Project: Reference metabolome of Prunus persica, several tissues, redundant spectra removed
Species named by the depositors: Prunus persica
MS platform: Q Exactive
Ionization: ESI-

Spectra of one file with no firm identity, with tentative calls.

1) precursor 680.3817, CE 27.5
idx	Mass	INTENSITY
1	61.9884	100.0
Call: Tentative composition C40H50N5O5-.

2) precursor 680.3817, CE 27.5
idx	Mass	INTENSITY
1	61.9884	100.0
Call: Tentative composition C40H50N5O5-.

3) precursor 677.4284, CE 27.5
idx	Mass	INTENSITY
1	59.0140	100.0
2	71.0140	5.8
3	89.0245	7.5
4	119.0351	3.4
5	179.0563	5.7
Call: Tentative composition C38H61O10-.
Peaks: 59.0140 = C2H3O2-; 71.0140 = C3H3O2-; 89.0245 = C3H5O3-; 179.0563 = C6H11O6-

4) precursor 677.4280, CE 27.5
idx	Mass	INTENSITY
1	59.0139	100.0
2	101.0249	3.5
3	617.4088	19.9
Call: Tentative composition C38H61O10-.
Peaks: 59.0139 = C2H3O2-; 617.4088 = C36H57O8- (C2H4O2 lost)

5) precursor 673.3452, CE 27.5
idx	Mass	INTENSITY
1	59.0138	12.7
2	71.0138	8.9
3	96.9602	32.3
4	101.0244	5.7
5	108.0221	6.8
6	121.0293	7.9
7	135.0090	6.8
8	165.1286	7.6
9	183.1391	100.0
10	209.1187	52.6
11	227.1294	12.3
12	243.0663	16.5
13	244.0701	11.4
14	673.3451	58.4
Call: Tentatively the lipid MGDG 24:4;O4 (C33H54O14, [M-H]-).
Peaks: 59.0138 = C2H3O2-; 71.0138 = C3H3O2-; 101.0244 = C4H5O3-; 121.0293 = C7H5O2-; 165.1286 = C11H17O-; 183.1391 = C11H19O2-; 209.1187 = C12H17O3-; 227.1294 = C12H19O4-; 243.0663 = C14H11O4-; 673.3451 = C33H53O14- (precursor)

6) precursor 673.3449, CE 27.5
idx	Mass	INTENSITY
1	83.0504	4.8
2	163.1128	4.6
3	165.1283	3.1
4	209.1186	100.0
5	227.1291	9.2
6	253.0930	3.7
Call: Probably MGDG 24:4;O4, C33H54O14, as [M-H]-.
Peaks: 83.0504 = C5H7O-; 163.1128 = C11H15O-; 209.1186 = C12H17O3-; 227.1291 = C12H19O4-

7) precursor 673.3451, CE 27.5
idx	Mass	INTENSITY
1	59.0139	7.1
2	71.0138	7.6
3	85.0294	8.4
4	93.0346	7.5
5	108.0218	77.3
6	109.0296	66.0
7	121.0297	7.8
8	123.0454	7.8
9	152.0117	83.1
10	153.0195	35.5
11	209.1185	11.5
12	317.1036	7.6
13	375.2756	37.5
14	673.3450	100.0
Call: Low-mass fragments fit 123.0454 C7H7O2-, 109.0296 C6H5O2-, 93.0346 C6H5O-, 85.0294 C4H5O2-, 71.0138 C3H3O2-, 59.0139 C2H3O2-. Formula candidates: C33H53O14-, score 0.45.

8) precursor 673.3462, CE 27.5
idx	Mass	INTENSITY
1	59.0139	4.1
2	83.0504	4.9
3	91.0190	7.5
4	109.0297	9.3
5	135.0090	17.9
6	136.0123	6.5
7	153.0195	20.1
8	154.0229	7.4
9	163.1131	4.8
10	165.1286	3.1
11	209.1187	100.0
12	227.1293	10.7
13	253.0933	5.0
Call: Probably MGDG 24:4;O4, C33H54O14, as [M-H]-.
Peaks: 59.0139 = C2H3O2-; 83.0504 = C5H7O-; 109.0297 = C6H5O2-; 153.0195 = C7H5O4-; 163.1131 = C11H15O-; 209.1187 = C12H17O3-; 227.1293 = C12H19O4-; 253.0933 = C9H17O8-
